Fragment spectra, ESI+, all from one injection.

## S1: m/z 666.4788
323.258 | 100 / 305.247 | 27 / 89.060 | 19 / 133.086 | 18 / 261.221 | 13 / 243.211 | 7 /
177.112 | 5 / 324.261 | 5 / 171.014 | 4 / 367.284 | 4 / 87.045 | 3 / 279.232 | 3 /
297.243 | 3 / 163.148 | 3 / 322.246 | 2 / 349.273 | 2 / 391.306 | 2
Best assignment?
Ion formula probably C34H68NO11+. Observed at 48.2 min.
Annotated peaks: 89.060 = C4H9O2+; 133.086 = C6H13O3+; 177.112 = C8H17O4+; 243.211 = C18H27+; 261.221 = C18H29O+; 305.247 = C20H33O2+; 323.258 = C20H35O3+
Chance of each structure for C34H64O11 [M+NH4]+: O=CCCCCCCCC=CCCCCCCCC(=O)OCCOCCOCCOCCOCCOCCOCCOCCO (in silico) (0.07); CCCCCC1OC1CC=CCCCCCCCC(=O)OCCOCCOCCOCCOCCOCCOCCOCCO (in silico) (0.04); not listed (0.89)

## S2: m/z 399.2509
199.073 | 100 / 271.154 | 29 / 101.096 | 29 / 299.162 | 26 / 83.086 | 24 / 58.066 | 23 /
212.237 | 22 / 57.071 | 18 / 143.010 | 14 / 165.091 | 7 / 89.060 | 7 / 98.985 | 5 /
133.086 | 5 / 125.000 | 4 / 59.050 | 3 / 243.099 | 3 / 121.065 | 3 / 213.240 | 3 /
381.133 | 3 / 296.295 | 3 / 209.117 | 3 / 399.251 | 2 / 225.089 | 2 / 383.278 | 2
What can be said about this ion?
[M+H]+ of C18H39O7P; probably Tri(butoxyethyl)phosphate, CCCCOCCOP(=O)(OCCOCCCC)OCCOCCCC or a near isomer. Observed at 48.2 min.
Annotated peaks: 57.071 = C4H9+; 83.086 = C6H11+; 89.060 = C4H9O2+; 98.985 = H4O4P+; 101.096 = C6H13O+; 133.086 = C6H13O3+; 143.010 = C2H8O5P+; 165.091 = C10H13O2+; 199.073 = C6H16O5P+; 299.162 = C12H28O6P+; 399.251 = precursor
Chance of each structure for C18H39O7P [M+H]+: Tri(butoxyethyl)phosphate, CCCCOCCOP(=O)(OCCOCCCC)OCCOCCCC (0.47); not listed (0.53)

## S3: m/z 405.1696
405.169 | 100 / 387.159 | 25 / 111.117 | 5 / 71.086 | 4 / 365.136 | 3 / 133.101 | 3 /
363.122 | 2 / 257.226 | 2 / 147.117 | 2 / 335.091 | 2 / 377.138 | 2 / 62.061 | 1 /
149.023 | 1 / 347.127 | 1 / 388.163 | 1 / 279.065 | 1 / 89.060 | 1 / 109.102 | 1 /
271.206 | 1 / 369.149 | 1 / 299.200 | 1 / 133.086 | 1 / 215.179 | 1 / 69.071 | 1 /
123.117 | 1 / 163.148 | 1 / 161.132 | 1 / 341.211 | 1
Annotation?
Likely formula C25H24O5 ([M+H]+, ion C25H25O5+). Observed at 48.4 min.
Annotated peaks: 71.086 = C5H11+; 111.117 = C8H15+; 133.101 = C10H13+; 147.117 = C11H15+; 149.023 = C8H5O3+; 335.091 = C20H15O5+; 347.127 = C22H19O4+; 363.122 = C22H19O5+; 377.138 = C23H21O5+; 387.159 = C25H23O4+; 405.169 = precursor
Chance of each structure for C25H24O5 [M+H]+: Inophyllum D, CC1Oc2c3c(c4c(-c5ccccc5)cc(=O)oc4c2C(O)C1C)OC(C)(C)C=C3 (0.32); not listed (0.68)

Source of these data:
Organism or sample type: Aspergillus nidulans
Acquired on: Q Exactive
Preparation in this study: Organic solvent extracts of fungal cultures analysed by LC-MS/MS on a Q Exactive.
Study design: Aspergillus nidulans wild type is compared with a strain in which the histone deacetylase RpdA is knocked down, to see how HDAC loss changes the secondary metabolome. Three biological replicates of each strain were extracted with organic solvent.
Extract: organic solvent extract
Genotype: wild type
Strain: FGSC A4
Dataset: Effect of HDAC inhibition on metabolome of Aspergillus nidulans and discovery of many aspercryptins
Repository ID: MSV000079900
